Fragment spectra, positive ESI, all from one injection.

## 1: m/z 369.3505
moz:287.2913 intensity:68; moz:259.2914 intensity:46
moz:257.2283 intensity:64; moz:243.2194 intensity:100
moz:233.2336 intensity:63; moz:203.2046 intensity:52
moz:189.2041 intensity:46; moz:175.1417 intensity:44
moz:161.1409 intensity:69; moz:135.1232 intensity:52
Ion formula C27H45+; adduct and structure open. This scan alone may not settle the call. Some main peaks are unassigned, so the spectrum may be mixed. Retention time: 28.8 min.

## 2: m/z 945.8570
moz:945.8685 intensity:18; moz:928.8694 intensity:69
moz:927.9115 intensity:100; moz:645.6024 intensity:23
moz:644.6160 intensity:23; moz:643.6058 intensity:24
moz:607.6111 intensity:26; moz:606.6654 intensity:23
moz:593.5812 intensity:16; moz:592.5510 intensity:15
Ion formula probably C59H113N2O6+. This ion alone may not settle the call. Retention time: 28.8 min.

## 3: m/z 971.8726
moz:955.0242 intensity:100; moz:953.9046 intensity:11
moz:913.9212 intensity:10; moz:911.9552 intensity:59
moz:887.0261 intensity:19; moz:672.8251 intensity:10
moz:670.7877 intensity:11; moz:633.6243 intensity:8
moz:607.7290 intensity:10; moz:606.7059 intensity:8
Ion formula probably C61H115N2O6+. This ion alone may not settle the call. Some main peaks are unassigned, so the spectrum may be mixed. Retention time: 28.8 min.

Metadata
Organism or sample type: Homo sapiens
Mass spectrometer: LTQ Orbitrap Velos
Study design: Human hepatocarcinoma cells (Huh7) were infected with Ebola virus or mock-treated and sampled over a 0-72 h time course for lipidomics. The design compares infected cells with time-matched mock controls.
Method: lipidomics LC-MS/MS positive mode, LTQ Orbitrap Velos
Material: hepatocarcinoma cell line cells
Treatment: Ebola virus infection
Time: 24 h
Extract: chloroform/methanol lipid phase (MPLEx)
Dataset: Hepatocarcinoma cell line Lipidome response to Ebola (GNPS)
Keywords: omics, lipidomics, Ebola
Repository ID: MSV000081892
